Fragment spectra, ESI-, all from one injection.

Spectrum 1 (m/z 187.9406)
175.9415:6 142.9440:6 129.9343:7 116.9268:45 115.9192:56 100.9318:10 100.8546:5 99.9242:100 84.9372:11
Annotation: Reads as inorganic or metal-containing ion. Elutes at 14.5 min. Collision energy 30.

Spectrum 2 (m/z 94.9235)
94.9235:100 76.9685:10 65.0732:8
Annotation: Reads as inorganic or metal-containing ion. This scan alone may not settle the call. Elutes at 14.3 min. Collision energy 30.

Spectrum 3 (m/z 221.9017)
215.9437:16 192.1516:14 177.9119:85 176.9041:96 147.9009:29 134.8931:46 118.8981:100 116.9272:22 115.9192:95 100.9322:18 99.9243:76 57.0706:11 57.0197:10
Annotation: Reads as inorganic or metal-containing ion. Elutes at 14.3 min. Collision energy 30.

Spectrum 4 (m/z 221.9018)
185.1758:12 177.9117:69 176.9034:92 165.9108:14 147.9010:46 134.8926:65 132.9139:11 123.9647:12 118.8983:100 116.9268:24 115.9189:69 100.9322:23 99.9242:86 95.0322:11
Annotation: Reads as inorganic or metal-containing ion. Elutes at 14.7 min. Collision energy 30.

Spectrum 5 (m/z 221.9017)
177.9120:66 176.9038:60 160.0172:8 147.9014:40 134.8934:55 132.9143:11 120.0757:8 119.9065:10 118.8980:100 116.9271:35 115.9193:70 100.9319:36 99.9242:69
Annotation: Reads as inorganic or metal-containing ion. Elutes at 14.6 min. Collision energy 30.

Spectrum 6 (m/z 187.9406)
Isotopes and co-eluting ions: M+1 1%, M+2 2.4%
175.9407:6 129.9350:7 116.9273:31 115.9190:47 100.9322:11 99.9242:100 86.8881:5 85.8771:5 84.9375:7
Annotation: Reads as inorganic or metal-containing ion. Elutes at 14.6 min. Collision energy 30.

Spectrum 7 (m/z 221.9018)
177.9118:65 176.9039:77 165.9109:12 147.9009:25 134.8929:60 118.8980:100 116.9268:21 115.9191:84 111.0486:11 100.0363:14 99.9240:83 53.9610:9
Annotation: Reads as inorganic or metal-containing ion. Elutes at 14.3 min. Collision energy 30.

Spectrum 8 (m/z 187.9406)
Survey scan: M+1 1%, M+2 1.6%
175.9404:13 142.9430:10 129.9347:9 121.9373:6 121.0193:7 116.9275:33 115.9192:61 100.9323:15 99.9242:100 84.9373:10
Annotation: Reads as inorganic or metal-containing ion. Elutes at 14.4 min. Collision energy 30.

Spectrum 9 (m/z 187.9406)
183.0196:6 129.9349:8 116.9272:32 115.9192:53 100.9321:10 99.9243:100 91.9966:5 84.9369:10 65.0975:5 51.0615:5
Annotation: Reads as inorganic or metal-containing ion. Elutes at 14.5 min. Collision energy 30.

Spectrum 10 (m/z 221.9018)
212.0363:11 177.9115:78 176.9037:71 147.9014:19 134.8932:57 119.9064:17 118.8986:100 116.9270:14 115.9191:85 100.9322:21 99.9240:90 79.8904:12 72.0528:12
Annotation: Reads as inorganic or metal-containing ion. Elutes at 14.4 min. Collision energy 30.

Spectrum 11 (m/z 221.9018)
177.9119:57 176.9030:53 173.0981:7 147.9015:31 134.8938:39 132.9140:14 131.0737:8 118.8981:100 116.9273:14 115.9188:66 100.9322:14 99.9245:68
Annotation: Reads as inorganic or metal-containing ion. Elutes at 14.5 min. Collision energy 30.

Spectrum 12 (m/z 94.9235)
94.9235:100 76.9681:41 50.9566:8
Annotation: Reads as inorganic or metal-containing ion. This scan alone may not settle the call. Elutes at 14.5 min. Collision energy 30.

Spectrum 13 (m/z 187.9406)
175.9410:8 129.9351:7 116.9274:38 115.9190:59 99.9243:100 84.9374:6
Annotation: Reads as inorganic or metal-containing ion. Elutes at 14.4 min. Collision energy 30.

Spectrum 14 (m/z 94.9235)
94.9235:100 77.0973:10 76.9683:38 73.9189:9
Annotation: Reads as inorganic or metal-containing ion. This scan alone may not settle the call. Elutes at 14.4 min. Collision energy 30.

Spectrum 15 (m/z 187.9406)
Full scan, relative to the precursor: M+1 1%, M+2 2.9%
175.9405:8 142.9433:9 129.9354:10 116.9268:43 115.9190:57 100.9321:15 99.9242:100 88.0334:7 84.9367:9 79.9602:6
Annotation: Reads as inorganic or metal-containing ion. Elutes at 14.6 min. Collision energy 30.

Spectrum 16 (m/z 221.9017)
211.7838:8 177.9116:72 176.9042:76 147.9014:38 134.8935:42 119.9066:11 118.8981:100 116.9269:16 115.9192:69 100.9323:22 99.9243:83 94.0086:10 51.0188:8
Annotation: Reads as inorganic or metal-containing ion. Elutes at 14.5 min. Collision energy 30.

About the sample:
Acquired on: Thermo Q Exactive Plus Orbitrap
Sample: method: HILIC, negative mode; run type: pooled QC; material: Jejunum
Dataset: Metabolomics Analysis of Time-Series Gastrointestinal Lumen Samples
